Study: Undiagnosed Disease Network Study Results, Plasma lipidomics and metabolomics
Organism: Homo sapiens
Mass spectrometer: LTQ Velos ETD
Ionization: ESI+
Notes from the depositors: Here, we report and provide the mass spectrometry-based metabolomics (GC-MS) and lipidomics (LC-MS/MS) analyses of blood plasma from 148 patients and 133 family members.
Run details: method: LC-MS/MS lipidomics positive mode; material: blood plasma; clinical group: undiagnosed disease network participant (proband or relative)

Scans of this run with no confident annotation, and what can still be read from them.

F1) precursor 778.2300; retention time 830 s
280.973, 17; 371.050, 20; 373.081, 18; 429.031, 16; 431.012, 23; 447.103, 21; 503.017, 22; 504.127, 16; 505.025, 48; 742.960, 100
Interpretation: Reads as siloxane background ion. A better scan would help confirm this.

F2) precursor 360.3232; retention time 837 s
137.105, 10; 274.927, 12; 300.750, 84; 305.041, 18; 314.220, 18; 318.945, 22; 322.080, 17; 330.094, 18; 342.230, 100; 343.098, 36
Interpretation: The ion is C22H43NNaO+. Another ion of the same compound would help confirm this. Some main peaks are unassigned, so the spectrum may be mixed.

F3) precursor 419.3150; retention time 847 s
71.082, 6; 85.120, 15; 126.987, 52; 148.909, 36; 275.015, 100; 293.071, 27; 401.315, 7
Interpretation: The ion is C26H43O4+. A better scan would help confirm this. Some main peaks are unassigned, so the spectrum may be mixed.

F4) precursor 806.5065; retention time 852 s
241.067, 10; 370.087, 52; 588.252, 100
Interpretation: Tentative composition C48H69N3NaO6+. A better scan would help confirm this. Some main peaks are unassigned, so the spectrum may be mixed.

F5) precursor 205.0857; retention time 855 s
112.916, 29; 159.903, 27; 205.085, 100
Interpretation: Tentative composition C12H13O3+. A better scan would help confirm this.

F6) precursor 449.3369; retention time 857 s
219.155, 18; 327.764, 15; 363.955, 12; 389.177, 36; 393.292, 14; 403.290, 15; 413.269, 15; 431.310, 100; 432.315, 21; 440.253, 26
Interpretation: Tentative composition C26H45N2O4+. Some main peaks are unassigned, so the spectrum may be mixed.

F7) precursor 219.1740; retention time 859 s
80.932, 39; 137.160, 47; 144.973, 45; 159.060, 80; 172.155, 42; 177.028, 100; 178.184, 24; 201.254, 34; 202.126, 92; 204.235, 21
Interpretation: Tentative composition C15H23O+. A better scan would help confirm this. Some main peaks are unassigned, so the spectrum may be mixed.

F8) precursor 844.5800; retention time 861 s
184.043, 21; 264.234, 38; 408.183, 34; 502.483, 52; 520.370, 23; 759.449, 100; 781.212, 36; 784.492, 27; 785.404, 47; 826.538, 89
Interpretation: Tentative composition C49H83NO8P+. A better scan would help confirm this. Some main peaks are unassigned, so the spectrum may be mixed.

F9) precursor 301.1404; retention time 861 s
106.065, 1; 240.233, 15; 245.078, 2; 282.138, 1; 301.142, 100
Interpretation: Tentative composition C16H22NaO4+.

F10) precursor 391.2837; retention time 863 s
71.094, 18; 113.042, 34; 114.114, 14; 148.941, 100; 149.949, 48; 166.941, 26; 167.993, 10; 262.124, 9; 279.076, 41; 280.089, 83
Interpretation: Tentative composition C24H39O4+. A better scan would help confirm this. Some main peaks are unassigned, so the spectrum may be mixed.

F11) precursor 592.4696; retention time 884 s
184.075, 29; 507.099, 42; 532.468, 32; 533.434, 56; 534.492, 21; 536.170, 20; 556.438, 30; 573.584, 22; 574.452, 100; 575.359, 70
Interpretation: The ion is C32H67NO6P+. A better scan would help confirm this.

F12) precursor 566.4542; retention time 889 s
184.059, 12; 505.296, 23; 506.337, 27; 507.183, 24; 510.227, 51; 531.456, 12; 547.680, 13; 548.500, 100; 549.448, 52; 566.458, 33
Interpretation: The ion is C30H65NO6P+. A better scan would help confirm this. Some main peaks are unassigned, so the spectrum may be mixed.

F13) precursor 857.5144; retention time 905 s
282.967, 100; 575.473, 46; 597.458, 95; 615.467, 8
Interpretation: Tentative composition C43H79NaO13P+. Likely class: Glycerophospholipids. A better scan would help confirm this.

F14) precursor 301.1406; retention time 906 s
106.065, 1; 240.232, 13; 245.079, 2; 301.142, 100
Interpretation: Tentative composition C16H22NaO4+.

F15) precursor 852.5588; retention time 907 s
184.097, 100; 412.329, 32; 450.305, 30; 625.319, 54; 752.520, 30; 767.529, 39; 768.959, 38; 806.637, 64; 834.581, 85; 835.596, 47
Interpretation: Tentative composition C43H83NO13P+. Another ion of the same compound would help confirm this.

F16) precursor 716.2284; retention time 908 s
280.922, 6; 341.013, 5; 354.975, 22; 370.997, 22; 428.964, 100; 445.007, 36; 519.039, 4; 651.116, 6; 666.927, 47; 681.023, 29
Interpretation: Reads as siloxane background ion. A better scan would help confirm this.

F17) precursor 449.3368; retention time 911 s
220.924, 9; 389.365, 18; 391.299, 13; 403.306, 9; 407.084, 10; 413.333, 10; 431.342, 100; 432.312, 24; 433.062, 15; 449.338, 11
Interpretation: Tentative composition C26H45N2O4+. A better scan would help confirm this. Some main peaks are unassigned, so the spectrum may be mixed.

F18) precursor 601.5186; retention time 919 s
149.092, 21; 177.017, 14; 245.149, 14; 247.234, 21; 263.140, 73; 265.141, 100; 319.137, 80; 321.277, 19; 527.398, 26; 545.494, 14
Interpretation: Tentative composition C39H69O4+. A better scan would help confirm this. Some main peaks are unassigned, so the spectrum may be mixed.

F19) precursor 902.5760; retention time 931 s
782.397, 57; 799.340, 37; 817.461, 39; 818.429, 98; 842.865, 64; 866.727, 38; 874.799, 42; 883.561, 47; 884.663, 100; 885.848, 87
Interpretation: Tentative composition C47H85NO13P+. Another ion of the same compound would help confirm this. Some main peaks are unassigned, so the spectrum may be mixed.

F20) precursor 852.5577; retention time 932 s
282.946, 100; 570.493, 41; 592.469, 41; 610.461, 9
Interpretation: Tentative composition C43H83NO13P+. Another ion of the same compound would help confirm this.

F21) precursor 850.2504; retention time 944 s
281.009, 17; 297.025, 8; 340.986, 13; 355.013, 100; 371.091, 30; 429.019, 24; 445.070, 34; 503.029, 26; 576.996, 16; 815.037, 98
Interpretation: Reads as siloxane background ion. A better scan would help confirm this.

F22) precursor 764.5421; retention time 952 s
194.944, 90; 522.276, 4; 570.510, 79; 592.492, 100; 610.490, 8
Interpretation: Tentative composition C40H79NO10P+. A better scan would help confirm this.

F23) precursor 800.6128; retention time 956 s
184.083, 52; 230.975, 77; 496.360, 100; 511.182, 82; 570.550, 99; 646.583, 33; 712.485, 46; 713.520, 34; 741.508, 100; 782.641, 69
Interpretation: Tentative composition C45H87NO8P+. A better scan would help confirm this. Some main peaks are unassigned, so the spectrum may be mixed.

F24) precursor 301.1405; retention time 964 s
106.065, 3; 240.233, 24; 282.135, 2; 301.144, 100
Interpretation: The ion is C16H22NaO4+. Another ion of the same compound would help confirm this.

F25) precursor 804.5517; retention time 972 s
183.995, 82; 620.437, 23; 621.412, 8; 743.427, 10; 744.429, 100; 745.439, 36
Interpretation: Tentative composition C46H79NO8P+. Some main peaks are unassigned, so the spectrum may be mixed.

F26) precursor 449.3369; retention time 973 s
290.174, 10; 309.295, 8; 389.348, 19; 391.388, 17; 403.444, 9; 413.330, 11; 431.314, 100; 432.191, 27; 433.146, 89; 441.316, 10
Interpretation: Tentative composition C26H45N2O4+. A better scan would help confirm this. Some main peaks are unassigned, so the spectrum may be mixed.

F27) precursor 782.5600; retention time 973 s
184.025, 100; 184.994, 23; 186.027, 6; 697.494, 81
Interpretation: A weak lead: PC 36:5, C44H79NO8P, [M]+. The selected precursor is its M+2 isotope peak.

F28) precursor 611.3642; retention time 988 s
443.178, 20 (C28H28O3P+ (C12H24 lost)); 499.240, 100 (C32H36O3P+ (C8H16 lost)); 555.303, 14 (C36H44O3P+ (C4H8 lost))
Interpretation: Tentative composition C40H52O3P+. Likely class: Benzene and substituted derivatives.
Structure candidates for C40H51O3P [M+H]+, most likely first: CC(C)(C)c1ccc(OP(Oc2ccc(-c3ccccc3)cc2)Oc2ccc(C(C)(C)C)cc2C(C)(C)C)c(C(C)(C)C)c1 (in silico) (10%) | none of these (90%)

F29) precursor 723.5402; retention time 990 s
146.982, 13 (C2H5NaO4P+); 540.476, 100 (C34H63NNaO2+ (C5H14NO4P lost)); 664.468, 33 (C36H68NNaO6P+ (C3H9N lost))
Interpretation: A weak lead: SM 34:2;O2, C39H77N2O6P, [M+Na]+.

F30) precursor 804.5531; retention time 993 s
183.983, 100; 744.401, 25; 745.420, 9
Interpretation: The ion is C46H79NO8P+. A better scan would help confirm this. Some main peaks are unassigned, so the spectrum may be mixed.

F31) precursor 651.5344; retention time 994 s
145.005, 9; 169.042, 11; 170.997, 10; 183.125, 9; 185.059, 9 (C12H9O2+); 201.137, 9; 211.028, 13; 293.218, 9; 341.270, 100 (C20H37O4+); 367.244, 18
Interpretation: Tentative composition C43H71O4+. A better scan would help confirm this.

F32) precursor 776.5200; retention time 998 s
184.056, 15; 593.486, 19; 717.448, 100 (C39H67NaO8P+ (C3H9N lost))
Interpretation: A weak lead: PC 34:4, C42H76NO8P, [M+Na]+.

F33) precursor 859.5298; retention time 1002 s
282.909, 100 (C3HNaO12P+); 577.431, 46 (C31H61O9+); 599.414, 40; 617.428, 6 (C33H61O10+); 674.529, 6; 723.549, 4
Interpretation: C43H81NaO13P+; most likely C43H81O13P as [M+Na]+. No structure assigned. Likely class: Glycerophospholipids. A better scan would help confirm this.

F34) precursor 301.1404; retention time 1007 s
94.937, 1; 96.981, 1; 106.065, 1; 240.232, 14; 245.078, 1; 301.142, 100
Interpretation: The ion is C16H22NaO4+. Another ion of the same compound would help confirm this.
